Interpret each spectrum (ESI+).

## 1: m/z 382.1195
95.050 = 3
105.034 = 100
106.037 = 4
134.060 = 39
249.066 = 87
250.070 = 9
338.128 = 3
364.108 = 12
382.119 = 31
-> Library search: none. No formula scored well. RT = 21.3 min

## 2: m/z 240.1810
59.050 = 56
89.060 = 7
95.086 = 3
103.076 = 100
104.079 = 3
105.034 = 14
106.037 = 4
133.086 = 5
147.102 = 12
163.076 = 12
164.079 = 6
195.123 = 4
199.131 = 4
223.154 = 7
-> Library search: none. No formula scored well. RT = 21.8 min

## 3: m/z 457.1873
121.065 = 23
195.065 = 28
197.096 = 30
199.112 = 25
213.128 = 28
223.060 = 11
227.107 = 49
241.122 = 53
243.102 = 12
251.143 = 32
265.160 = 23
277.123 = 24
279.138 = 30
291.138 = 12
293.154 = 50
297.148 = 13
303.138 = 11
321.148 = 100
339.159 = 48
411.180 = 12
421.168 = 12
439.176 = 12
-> Probably not a sample metabolite as such: calcium adduct ion, CaC16H35NO11+. RT = 21.3 min

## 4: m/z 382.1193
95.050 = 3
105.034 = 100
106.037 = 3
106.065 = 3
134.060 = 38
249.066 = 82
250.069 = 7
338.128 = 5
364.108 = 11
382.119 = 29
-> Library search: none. No formula scored well. RT = 20.9 min

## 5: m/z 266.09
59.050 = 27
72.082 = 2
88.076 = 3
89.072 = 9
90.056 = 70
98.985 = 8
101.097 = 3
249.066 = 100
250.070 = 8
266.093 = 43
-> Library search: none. No formula scored well. Low-mass fragments fit 90.056 C3H8NO2+, 89.072 C3H9N2O+. RT = 20.4 min

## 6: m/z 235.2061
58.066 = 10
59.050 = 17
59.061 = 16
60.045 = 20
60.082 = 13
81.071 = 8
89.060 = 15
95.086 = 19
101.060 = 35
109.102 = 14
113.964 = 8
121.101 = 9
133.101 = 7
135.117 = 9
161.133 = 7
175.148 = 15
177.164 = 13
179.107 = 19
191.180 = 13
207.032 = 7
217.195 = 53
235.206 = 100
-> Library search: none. No formula scored well. Low-mass fragments fit 161.133 C12H17+, 135.117 C10H15+, 133.101 C10H13+, 121.101 C9H13+, 109.102 C8H13+, 95.086 C7H11+. RT = 20.8 min

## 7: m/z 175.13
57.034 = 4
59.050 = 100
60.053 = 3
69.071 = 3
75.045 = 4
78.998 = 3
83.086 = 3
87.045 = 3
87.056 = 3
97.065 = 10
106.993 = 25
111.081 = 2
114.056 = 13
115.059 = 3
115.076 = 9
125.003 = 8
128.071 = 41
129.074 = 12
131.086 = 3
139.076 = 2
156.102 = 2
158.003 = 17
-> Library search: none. No formula scored well. RT = 21.8 min

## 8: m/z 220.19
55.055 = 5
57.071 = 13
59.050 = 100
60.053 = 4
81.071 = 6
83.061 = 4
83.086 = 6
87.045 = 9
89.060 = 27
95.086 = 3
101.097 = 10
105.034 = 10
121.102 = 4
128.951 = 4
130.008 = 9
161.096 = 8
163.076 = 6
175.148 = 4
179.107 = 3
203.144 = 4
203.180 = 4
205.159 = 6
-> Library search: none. No formula scored well. Low-mass fragments fit 101.097 C6H13O+. RT = 21.5 min

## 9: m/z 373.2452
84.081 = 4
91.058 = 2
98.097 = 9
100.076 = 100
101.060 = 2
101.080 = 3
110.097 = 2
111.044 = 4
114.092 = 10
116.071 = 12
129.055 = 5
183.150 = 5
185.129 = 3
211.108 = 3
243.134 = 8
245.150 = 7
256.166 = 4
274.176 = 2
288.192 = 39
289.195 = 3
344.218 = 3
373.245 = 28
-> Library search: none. No formula scored well. Low-mass fragments fit 129.055 C6H9O3+, 116.071 C5H10NO2+, 114.092 C6H12NO+, 100.076 C5H10NO+, 98.097 C6H12N+. RT = 21.6 min

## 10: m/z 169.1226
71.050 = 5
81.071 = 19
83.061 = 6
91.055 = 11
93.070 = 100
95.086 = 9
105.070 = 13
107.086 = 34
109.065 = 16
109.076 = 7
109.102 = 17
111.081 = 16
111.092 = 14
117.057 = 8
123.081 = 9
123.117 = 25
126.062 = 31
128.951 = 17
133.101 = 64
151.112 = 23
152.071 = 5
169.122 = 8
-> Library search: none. No formula scored well. Low-mass fragments fit 151.112 C10H15O+, 123.117 C9H15+, 123.081 C8H11O+, 111.092 C6H11N2+, 111.081 C7H11O+, 109.102 C8H13+, 109.076 C6H9N2+, 109.065 C7H9O+, 107.086 C8H11+, 95.086 C7H11+, 93.070 C7H9+. RT = 21.3 min

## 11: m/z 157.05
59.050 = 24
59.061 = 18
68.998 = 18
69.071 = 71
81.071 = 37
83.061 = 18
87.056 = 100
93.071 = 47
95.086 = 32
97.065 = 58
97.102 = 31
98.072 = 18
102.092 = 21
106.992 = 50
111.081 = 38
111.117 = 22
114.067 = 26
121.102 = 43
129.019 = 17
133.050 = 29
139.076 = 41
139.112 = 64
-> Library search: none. No formula scored well. Low-mass fragments fit 129.019 C5H5O4+, 97.065 C6H9O+. RT = 21.2 min

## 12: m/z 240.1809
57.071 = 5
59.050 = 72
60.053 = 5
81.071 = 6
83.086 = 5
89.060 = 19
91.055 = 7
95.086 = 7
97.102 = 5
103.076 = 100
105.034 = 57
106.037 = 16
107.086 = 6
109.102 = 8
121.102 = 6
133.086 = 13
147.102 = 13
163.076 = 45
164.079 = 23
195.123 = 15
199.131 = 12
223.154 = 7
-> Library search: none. No formula scored well. RT = 21.1 min

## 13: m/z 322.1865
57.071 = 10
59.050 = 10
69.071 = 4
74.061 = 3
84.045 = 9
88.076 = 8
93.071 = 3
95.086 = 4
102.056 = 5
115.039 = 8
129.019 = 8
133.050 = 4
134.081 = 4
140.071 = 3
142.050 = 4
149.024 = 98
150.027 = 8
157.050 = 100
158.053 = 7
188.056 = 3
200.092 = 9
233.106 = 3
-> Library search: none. No formula scored well. Low-mass fragments fit 115.039 C5H7O3+, 102.056 C4H8NO2+. RT = 20.5 min

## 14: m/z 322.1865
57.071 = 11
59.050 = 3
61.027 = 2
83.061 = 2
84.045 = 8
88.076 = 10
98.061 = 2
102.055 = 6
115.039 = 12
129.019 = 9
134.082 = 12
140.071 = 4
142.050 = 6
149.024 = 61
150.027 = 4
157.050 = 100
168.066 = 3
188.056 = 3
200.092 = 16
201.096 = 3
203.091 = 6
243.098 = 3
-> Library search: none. No formula scored well. Low-mass fragments fit 134.082 C5H12NO3+, 115.039 C5H7O3+, 102.055 C4H8NO2+, 88.076 C4H10NO+. RT = 21.2 min

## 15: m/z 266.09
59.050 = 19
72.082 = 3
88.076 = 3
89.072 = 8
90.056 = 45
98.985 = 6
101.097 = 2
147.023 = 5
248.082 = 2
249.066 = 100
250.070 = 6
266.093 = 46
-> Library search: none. No formula scored well. Low-mass fragments fit 90.056 C3H8NO2+, 89.072 C3H9N2O+. RT = 21.5 min

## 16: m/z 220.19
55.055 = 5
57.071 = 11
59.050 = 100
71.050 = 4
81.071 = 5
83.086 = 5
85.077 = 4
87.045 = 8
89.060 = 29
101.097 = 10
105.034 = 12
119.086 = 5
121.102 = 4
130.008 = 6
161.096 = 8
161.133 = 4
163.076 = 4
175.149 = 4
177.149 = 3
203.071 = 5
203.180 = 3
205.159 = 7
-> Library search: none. No formula scored well. Low-mass fragments fit 101.097 C6H13O+. RT = 20.8 min

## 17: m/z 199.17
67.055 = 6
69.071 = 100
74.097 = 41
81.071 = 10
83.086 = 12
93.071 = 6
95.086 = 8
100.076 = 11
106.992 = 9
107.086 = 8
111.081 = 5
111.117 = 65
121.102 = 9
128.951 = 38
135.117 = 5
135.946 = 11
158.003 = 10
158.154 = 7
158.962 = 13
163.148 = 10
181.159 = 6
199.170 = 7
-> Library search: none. No formula scored well. Low-mass fragments fit 158.154 C9H20NO+, 111.117 C8H15+, 111.081 C7H11O+, 95.086 C7H11+. RT = 21.1 min

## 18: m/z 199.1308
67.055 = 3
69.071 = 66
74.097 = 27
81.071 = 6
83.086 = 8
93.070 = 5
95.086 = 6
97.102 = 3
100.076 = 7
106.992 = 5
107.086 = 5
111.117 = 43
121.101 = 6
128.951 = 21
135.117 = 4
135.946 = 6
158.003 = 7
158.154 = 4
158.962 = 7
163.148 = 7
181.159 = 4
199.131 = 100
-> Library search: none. No formula scored well. RT = 21.0 min

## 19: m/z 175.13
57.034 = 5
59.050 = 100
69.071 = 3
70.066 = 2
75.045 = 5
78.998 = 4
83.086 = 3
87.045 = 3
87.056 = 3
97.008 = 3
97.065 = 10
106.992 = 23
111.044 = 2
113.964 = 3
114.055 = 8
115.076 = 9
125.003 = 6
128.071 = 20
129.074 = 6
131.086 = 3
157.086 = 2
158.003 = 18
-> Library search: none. No formula scored well. Low-mass fragments fit 115.076 C6H11O2+. RT = 21.2 min

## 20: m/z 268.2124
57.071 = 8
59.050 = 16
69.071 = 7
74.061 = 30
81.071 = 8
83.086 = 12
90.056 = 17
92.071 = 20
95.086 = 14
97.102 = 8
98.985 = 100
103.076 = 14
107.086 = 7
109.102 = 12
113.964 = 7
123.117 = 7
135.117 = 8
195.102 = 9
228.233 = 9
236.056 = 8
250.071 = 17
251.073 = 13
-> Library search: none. No formula scored well. RT = 21.8 min

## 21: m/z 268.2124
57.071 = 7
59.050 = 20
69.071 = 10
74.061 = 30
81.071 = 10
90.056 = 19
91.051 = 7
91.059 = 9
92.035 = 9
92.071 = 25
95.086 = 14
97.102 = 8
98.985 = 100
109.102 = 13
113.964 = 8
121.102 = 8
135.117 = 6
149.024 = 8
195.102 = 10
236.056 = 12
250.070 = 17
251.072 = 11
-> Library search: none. No formula scored well. RT = 21.1 min

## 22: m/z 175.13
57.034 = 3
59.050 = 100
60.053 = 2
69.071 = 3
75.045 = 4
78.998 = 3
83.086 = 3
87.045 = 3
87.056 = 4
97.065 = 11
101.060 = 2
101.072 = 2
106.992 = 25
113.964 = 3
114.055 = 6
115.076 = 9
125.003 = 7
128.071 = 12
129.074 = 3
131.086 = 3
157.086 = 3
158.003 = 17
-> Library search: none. No formula scored well. Low-mass fragments fit 115.076 C6H11O2+. RT = 20.5 min

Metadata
Organism or sample type: Aspergillus terreus
Mass spectrometer: Q Exactive
Title: FAC-MS A terreus
